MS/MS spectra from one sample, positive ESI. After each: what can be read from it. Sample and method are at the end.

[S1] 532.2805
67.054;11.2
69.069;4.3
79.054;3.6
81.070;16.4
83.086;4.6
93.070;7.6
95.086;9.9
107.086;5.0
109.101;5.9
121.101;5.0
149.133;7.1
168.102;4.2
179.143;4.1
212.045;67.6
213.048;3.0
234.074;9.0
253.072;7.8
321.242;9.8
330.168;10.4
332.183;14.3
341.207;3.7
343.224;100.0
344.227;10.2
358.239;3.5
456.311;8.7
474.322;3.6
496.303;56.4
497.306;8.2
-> Tentative composition C28H44ClNNaO5+. Estimated probability 0.65. tR 7.5 min.
Peak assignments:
  496.303 C28H43NNaO5+ (loss of HCl)
  456.311 C28H42NO4+ (loss of H2ClNaO)
  343.224 C20H32NaO3+
  332.183 C17H27NNaO4+
  330.168 C17H25NNaO4+
  321.242 C20H33O3+
  234.074 C10H13NNaO4+
  212.045 C8H12ClNNaO2+
  179.143 C12H19O+
  168.102 C9H14NO2+
  149.133 C11H17+
  109.101 C8H13+
  107.086 C8H11+
  95.086 C7H11+
  93.070 C7H9+
  83.086 C6H11+
  81.070 C6H9+
  69.069 C5H9+
  67.054 C5H7+

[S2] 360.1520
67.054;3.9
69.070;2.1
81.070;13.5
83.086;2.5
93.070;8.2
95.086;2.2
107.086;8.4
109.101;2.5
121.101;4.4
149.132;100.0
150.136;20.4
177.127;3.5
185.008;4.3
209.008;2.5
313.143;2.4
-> C20H23O6+; most likely C20H22O6 as [M+H]+. No structure assigned. What was isolated is the M+1 isotope of that ion. Estimated probability 0.72. tR 6.5 min.

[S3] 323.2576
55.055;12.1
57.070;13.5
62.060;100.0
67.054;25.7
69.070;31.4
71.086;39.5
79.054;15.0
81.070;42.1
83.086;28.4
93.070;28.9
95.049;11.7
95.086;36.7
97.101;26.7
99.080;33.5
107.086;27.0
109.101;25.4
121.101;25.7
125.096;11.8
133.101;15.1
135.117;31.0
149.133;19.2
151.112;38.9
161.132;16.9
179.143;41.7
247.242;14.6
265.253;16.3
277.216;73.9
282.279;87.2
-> C20H35O3+; most likely C20H34O3 as [M+H]+. No structure assigned. Estimated probability 0.81. tR 8.0 min.
Peak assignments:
  277.216 C18H29O2+ (loss of C2H6O)
  265.253 C18H33O+ (loss of C2H2O2)
  247.242 C18H31+ (loss of C2H4O3)
  179.143 C12H19O+
  161.132 C12H17+
  151.112 C10H15O+
  149.133 C11H17+
  135.117 C10H15+
  133.101 C10H13+
  125.096 C8H13O+
  109.101 C8H13+
  107.086 C8H11+
  99.080 C6H11O+
  97.101 C7H13+
  95.086 C7H11+
  95.049 C6H7O+
  93.070 C7H9+
  83.086 C6H11+
  81.070 C6H9+
  79.054 C6H7+
  71.086 C5H11+
  69.070 C5H9+
  67.054 C5H7+
  57.070 C4H9+
  55.055 C4H7+

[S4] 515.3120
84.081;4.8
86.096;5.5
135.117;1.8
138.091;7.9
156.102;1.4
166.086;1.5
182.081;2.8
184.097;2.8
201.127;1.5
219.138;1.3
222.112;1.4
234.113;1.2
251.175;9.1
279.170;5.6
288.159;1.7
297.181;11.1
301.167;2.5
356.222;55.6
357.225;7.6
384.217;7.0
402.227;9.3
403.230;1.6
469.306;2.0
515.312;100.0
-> C29H43N2O6+; most likely C29H42N2O6 as [M+H]+. No structure assigned. Likely class: Carboxylic acids and derivatives. Estimated probability 0.80. tR 6.7 min.
Peak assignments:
  515.312 precursor
  402.227 C23H32NO5+
  384.217 C23H30NO4+
  356.222 C22H30NO3+
  297.181 C15H25N2O4+
  279.170 C15H23N2O3+
  251.175 C14H23N2O2+
  184.097 C9H14NO3+
  182.081 C9H12NO3+
  138.091 C8H12NO+
  86.096 C5H12N+
  84.081 C5H10N+

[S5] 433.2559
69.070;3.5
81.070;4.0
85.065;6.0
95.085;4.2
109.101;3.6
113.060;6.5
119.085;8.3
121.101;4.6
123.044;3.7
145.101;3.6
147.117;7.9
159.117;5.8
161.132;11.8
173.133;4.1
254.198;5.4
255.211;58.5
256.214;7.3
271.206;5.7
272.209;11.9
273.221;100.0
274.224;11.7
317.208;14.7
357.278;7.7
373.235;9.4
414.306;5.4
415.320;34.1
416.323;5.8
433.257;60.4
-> C23H38NaO6+; most likely C23H38O6 as [M+Na]+. No structure assigned. This scan alone may not settle the call. Estimated probability 0.84. tR 7.0 min.
Peak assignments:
  433.257 precursor
  373.235 C21H34NaO4+ (loss of C2H4O2)
  317.208 C18H30NaO3+
  273.221 C19H29O+
  271.206 C19H27O+
  255.211 C19H27+
  173.133 C13H17+
  161.132 C12H17+
  159.117 C12H15+
  147.117 C11H15+
  119.085 C9H11+
  113.060 C6H9O2+
  95.085 C7H11+
  85.065 C5H9O+

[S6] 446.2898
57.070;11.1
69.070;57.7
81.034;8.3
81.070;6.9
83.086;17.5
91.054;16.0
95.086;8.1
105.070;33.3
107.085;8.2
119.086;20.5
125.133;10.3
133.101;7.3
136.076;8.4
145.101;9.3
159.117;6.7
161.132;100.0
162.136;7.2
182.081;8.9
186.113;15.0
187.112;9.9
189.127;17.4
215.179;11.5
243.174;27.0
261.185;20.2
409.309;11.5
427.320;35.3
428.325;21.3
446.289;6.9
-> C26H40NO5+; most likely C26H39NO5 as [M+H]+. No structure assigned. Estimated probability 0.80. tR 7.7 min.
Peak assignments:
  446.289 precursor
  261.185 C17H25O2+
  243.174 C17H23O+
  215.179 C16H23+
  189.127 C13H17O+
  187.112 C13H15O+
  186.113 C9H16NO3+
  182.081 C9H12NO3+
  161.132 C12H17+
  159.117 C12H15+
  145.101 C11H13+
  136.076 C8H10NO+
  133.101 C10H13+
  125.133 C9H17+
  119.086 C9H11+
  107.085 C8H11+
  105.070 C8H9+
  95.086 C7H11+
  91.054 C7H7+
  83.086 C6H11+
  81.070 C6H9+
  81.034 C5H5O+
  69.070 C5H9+
  57.070 C4H9+

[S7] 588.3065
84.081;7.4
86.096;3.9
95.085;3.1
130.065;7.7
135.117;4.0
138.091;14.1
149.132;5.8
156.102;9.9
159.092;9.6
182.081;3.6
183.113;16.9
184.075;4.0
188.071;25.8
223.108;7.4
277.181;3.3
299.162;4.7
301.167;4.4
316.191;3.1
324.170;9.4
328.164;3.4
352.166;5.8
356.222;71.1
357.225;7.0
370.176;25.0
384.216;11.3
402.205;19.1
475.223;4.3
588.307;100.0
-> By mass alone: 159.092 C10H11N2+, 156.102 C8H14NO2+, 149.132 C11H17+, 138.091 C8H12NO+, 135.117 C10H15+, 130.065 C9H8N+, 86.096 C5H12N+, 84.081 C5H10N+. Ranked ion formulas (unconfirmed): C34H42N3O6+ 0.32. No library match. tR 6.7 min.

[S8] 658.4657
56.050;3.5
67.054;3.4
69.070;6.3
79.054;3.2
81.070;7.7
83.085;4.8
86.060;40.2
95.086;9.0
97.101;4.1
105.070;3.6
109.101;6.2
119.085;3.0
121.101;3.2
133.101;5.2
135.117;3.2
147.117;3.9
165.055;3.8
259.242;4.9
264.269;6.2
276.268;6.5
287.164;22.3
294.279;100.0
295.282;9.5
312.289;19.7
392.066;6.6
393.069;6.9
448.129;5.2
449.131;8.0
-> By mass alone: 133.101 C10H13+, 109.101 C8H13+, 95.086 C7H11+, 86.060 C4H8NO+, 81.070 C6H9+, 69.070 C5H9+. Ranked ion formulas (unconfirmed): C32H69NO10P+ 0.17. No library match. tR 6.1 min.

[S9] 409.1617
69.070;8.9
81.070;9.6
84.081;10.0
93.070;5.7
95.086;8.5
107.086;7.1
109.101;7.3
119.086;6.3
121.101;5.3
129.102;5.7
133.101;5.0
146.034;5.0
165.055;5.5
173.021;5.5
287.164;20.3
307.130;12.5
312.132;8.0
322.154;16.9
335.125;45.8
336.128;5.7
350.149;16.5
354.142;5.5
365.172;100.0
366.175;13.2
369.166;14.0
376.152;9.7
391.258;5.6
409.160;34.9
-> Tentative composition C22H26NaO6+. Estimated probability 0.57. tR 6.1 min.
Peak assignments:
  409.160 precursor
  365.172 C21H26NaO4+ (loss of CO2)
  350.149 C20H23NaO4+•
  335.125 C19H20NaO4+ (loss of C3H6O2)
  322.154 C19H23NaO3+•
  307.130 C18H20NaO3+
  287.164 C18H23O3+
  173.021 C8H6NaO3+
  165.055 C9H9O3+
  133.101 C10H13+
  119.086 C9H11+
  109.101 C8H13+
  107.086 C8H11+
  95.086 C7H11+
  93.070 C7H9+
  81.070 C6H9+
  69.070 C5H9+

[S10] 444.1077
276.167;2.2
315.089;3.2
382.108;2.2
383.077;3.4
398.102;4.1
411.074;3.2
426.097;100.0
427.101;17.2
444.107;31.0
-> C25H18NO7+; most likely C25H17NO7 as [M+H]+. No structure assigned. Estimated probability 0.74. tR 6.7 min.
Peak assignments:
  444.107 precursor
  426.097 C25H16NO6+ (loss of H2O)
  398.102 C24H16NO5+ (loss of CH2O2)
Structure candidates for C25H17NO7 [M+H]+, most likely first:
  COc1ccc2c3c(n(-c4ccc(O)c(C(=O)O)c4)c(=O)c2c1OC)-c1ccccc1C3=O (35%)
  not listed (65%)

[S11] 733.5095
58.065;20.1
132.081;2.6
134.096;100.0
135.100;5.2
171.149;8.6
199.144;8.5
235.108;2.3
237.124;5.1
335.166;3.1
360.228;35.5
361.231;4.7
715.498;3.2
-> By mass alone: 171.149 C9H19N2O+, 134.096 C9H12N+, 58.065 C3H8N+. Ranked ion formulas (unconfirmed): C40H69N4O8+ 0.17. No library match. tR 6.1 min.

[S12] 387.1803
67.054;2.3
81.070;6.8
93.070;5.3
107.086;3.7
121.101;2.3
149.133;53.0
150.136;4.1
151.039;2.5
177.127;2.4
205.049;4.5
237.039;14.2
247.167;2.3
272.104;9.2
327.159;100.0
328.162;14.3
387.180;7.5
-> Tentative composition C22H27O6+. Estimated probability 0.82. tR 6.7 min.
Peak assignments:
  387.180 precursor
  327.159 C20H23O4+ (loss of C2H4O2)
  237.039 C11H9O6+
  205.049 C11H9O4+
  149.133 C11H17+
  93.070 C7H9+
  81.070 C6H9+

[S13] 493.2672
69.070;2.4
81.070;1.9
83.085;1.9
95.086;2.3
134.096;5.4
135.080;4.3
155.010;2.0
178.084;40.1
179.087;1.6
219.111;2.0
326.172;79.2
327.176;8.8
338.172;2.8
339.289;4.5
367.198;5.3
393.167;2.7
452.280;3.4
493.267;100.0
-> By mass alone: 135.080 C9H11O+, 134.096 C9H12N+. No confident formula. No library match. tR 6.5 min.

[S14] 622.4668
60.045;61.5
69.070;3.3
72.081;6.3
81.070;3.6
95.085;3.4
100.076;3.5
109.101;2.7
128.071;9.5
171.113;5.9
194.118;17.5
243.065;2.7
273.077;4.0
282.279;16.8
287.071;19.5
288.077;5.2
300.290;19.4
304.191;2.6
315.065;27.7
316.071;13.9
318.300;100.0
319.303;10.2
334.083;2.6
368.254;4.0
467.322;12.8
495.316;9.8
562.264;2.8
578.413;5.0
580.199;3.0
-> Tentative composition C36H64NO7+. Estimated probability 0.80. tR 6.0 min.
Peak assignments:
  318.300 C18H40NO3+
  300.290 C18H38NO2+
  282.279 C18H36NO+
  273.077 C15H13O5+
  194.118 C11H16NO2+
  128.071 C6H10NO2+
  72.081 C4H10N+
  60.045 C2H6NO+

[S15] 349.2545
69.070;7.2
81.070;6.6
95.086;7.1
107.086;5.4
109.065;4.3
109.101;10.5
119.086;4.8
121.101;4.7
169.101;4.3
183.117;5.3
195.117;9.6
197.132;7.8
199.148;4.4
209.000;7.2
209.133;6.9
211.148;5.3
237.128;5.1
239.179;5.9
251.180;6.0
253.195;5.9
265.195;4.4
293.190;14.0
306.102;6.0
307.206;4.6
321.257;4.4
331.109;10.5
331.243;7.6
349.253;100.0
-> By mass alone: 119.086 C9H11+, 109.101 C8H13+, 109.065 C7H9O+, 107.086 C8H11+, 95.086 C7H11+, 81.070 C6H9+, 69.070 C5H9+. No confident formula. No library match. tR 7.2 min.

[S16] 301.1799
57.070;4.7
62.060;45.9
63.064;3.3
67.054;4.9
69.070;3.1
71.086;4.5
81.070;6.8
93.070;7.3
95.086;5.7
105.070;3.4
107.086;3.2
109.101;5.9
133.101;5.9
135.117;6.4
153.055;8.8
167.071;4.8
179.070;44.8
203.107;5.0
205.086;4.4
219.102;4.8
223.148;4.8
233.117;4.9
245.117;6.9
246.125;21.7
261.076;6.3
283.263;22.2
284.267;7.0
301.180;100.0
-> C19H25O3+; most likely C19H24O3 as [M+H]+. No structure assigned. Estimated probability 0.84. tR 6.9 min.
Peak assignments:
  301.180 precursor
  246.125 C15H18O3+•
  245.117 C15H17O3+ (loss of C4H8)
  233.117 C14H17O3+ (loss of C5H8)
  223.148 C17H19+ (loss of C2H6O3)
  219.102 C13H15O3+ (loss of C6H10)
  205.086 C12H13O3+ (loss of C7H12)
  203.107 C13H15O2+ (loss of C6H10O)
  179.070 C10H11O3+
  167.071 C9H11O3+
  153.055 C8H9O3+
  135.117 C10H15+
  133.101 C10H13+
  109.101 C8H13+
  107.086 C8H11+
  105.070 C8H9+
  95.086 C7H11+
  93.070 C7H9+
  81.070 C6H9+
  71.086 C5H11+
  69.070 C5H9+
  67.054 C5H7+
  57.070 C4H9+

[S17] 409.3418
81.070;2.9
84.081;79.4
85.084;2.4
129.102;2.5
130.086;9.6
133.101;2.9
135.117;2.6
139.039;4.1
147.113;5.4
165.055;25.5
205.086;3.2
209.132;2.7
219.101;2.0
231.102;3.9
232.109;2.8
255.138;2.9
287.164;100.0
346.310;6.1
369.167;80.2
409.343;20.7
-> The ion is C24H45N2O3+. Much of the strong signal is not assigned to this ion. tR 6.2 min.

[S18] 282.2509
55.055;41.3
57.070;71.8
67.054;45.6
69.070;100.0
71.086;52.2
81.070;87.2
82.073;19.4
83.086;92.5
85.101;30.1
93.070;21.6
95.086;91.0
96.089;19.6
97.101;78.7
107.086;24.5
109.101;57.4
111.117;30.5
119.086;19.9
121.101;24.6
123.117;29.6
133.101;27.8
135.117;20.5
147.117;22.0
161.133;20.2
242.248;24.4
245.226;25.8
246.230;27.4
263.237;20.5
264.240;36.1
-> Tentative composition C18H33O2+. What was isolated is the M+1 isotope of that ion. Estimated probability 0.87. tR 7.4 min.

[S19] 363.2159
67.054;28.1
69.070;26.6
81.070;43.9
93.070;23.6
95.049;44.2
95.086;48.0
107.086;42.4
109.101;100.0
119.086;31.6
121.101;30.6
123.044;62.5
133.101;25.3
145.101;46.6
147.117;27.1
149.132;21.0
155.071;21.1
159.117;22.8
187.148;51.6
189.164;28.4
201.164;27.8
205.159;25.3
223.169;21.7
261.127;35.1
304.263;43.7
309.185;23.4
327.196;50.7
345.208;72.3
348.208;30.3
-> C21H31O5+; most likely C21H30O5 as [M+H]+. No structure assigned. Estimated probability 0.88. tR 6.2 min.
Peak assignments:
  327.196 C21H27O3+ (loss of 2 H2O)
  309.185 C21H25O2+ (loss of 3 H2O)
  261.127 C19H17O+
  223.169 C14H23O2+
  205.159 C14H21O+
  201.164 C15H21+
  189.164 C14H21+
  187.148 C14H19+
  159.117 C12H15+
  155.071 C8H11O3+
  149.132 C11H17+
  147.117 C11H15+
  145.101 C11H13+
  133.101 C10H13+
  123.044 C7H7O2+
  119.086 C9H11+
  109.101 C8H13+
  107.086 C8H11+
  95.086 C7H11+
  95.049 C6H7O+
  93.070 C7H9+
  81.070 C6H9+
  69.070 C5H9+
  67.054 C5H7+

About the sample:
Species: Alternaria
Acquired on: Q Exactive
Sample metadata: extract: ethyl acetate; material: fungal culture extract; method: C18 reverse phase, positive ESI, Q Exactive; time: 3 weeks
Project: Chemical and Genetic Fungal Diversity
Repository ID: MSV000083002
